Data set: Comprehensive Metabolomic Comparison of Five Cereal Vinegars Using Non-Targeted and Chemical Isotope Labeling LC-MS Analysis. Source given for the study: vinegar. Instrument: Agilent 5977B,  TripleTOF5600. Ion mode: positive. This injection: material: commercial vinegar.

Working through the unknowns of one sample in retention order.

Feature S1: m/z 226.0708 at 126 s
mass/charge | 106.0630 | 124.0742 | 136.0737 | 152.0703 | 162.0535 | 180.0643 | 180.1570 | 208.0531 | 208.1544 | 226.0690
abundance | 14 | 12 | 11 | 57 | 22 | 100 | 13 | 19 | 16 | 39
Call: Likely formula C10H11NO5 ([M+H]+, ion C10H12NO5+).

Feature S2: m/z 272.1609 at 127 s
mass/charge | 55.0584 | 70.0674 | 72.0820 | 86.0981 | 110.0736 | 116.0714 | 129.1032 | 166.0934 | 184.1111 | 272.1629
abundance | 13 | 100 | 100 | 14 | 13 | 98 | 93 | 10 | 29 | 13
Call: By mass alone: 129.1032 C6H13N2O+, 116.0714 C5H10NO2+, 72.0820 C4H10N+.

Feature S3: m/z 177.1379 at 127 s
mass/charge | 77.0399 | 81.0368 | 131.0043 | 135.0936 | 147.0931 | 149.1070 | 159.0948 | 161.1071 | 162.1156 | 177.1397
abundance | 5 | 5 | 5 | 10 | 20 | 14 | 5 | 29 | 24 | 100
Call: Tentative composition C11H17N2+. The call may need more than this one scan.

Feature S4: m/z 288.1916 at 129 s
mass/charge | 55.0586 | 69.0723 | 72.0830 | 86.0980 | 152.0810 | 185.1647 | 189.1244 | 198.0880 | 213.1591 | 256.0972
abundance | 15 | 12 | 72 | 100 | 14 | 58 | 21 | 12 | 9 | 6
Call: Tentative composition C13H26N3O4+. The call may need more than this one scan. Some main peaks are unassigned, so the spectrum may be mixed.

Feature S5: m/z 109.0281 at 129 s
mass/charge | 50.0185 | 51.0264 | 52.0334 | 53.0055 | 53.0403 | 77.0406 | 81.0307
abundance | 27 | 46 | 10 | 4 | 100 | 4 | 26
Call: Likely formula C6H4O2 ([M+H]+, ion C6H5O2+). Some main peaks are unassigned, so the spectrum may be mixed.

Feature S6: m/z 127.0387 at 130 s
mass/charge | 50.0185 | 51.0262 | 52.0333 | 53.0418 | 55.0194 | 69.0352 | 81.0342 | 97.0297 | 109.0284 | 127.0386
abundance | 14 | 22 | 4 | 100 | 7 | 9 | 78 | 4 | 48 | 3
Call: The ion is C6H7O3+. This ion alone may not settle the call. Some main peaks are unassigned, so the spectrum may be mixed.

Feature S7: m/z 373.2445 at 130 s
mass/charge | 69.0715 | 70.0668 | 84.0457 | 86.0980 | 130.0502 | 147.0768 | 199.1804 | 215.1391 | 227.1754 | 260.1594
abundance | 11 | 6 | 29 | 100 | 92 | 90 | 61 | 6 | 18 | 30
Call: The ion is C17H33N4O5+. Likely class: Polypeptides. Estimated probability 1.00.
Fragment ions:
84.0457 = C4H6NO+
130.0502 = C5H8NO3+
147.0768 = C5H11N2O3+
199.1804 = C11H23N2O+
215.1391 = C10H19N2O3+
227.1754 = C12H23N2O2+
260.1594 = C11H22N3O4+

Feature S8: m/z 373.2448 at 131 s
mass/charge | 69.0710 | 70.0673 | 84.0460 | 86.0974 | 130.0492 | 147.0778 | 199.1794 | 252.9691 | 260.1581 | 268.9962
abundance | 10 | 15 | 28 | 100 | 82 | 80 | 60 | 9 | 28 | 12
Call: Tentatively Ile-Ile-Gln, CCC(C)C(N)C(=O)NC(C(=O)NC(CCC(N)=O)C(=O)O)C(C)CC or a related isomer (C17H32N4O5, [M+H]+). Likely class: Polypeptides. Estimated probability 0.52.
Fragment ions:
69.0710 = C5H9+
86.0974 = C5H12N+
130.0492 = C5H8NO3+
147.0778 = C5H11N2O3+
199.1794 = C11H23N2O+
Ranked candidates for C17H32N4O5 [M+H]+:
12% Leu-Leu-Gln, CC(C)CC(N)C(=O)NC(CC(C)C)C(=O)NC(CCC(N)=O)C(=O)O
9% Ile-Ile-Gln, CCC(C)C(N)C(=O)NC(C(=O)NC(CCC(N)=O)C(=O)O)C(C)CC
8% Leu-Ile-Gln, CCC(C)C(NC(=O)C(N)CC(C)C)C(=O)NC(CCC(N)=O)C(=O)O
7% Ile-Leu-Gln, CCC(C)C(N)C(=O)NC(CC(C)C)C(=O)NC(CCC(N)=O)C(=O)O
64% other

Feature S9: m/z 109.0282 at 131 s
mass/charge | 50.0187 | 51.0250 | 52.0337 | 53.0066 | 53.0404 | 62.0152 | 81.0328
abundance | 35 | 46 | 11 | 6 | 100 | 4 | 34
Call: Likely formula C6H4O2 ([M+H]+, ion C6H5O2+). Some main peaks are unassigned, so the spectrum may be mixed.

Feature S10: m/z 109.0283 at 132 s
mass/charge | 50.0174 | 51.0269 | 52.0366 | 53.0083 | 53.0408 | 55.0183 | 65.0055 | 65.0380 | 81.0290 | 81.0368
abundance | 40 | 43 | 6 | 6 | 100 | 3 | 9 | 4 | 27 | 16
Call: Likely formula C6H4O2 ([M+H]+, ion C6H5O2+). Some main peaks are unassigned, so the spectrum may be mixed.

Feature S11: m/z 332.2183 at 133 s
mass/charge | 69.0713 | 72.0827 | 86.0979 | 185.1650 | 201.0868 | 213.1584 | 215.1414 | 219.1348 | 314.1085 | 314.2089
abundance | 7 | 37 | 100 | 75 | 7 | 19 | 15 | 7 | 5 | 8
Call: The ion is C15H30N3O5+. This scan alone may not settle the call.

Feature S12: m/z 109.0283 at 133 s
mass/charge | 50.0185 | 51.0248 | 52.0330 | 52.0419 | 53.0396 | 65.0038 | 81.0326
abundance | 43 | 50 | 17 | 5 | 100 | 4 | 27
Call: Likely formula C6H4O2 ([M+H]+, ion C6H5O2+). Estimated probability 0.82.
Fragment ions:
53.0396 = C4H5+ (loss of C2O2)
81.0326 = C5H5O+ (loss of CO)

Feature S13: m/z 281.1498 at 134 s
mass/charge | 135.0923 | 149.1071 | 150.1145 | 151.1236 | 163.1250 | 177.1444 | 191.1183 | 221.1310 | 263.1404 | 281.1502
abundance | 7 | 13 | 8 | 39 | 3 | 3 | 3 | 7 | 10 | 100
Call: Tentative composition C14H21N2O4+. This ion alone may not settle the call. Estimated probability 0.70.
Fragment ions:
135.0923 = C8H11N2+
149.1071 = C9H13N2+
150.1145 = C9H14N2+•
151.1236 = C9H15N2+
191.1183 = C11H15N2O+ (loss of C3H6O3)
263.1404 = C14H19N2O3+ (loss of H2O)
281.1502 = C14H21N2O4+ precursor

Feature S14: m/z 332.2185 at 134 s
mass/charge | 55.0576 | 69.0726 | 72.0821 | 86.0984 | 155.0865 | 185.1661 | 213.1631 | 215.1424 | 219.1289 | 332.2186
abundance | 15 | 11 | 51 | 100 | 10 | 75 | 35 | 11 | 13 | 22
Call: The ion is C15H30N3O5+. This scan alone may not settle the call.

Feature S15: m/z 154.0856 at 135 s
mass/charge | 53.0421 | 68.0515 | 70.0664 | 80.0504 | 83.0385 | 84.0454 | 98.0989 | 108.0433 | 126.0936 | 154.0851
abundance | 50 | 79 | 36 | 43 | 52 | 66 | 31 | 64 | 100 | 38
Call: The ion is C8H12NO2+. May be an in-source fragment.
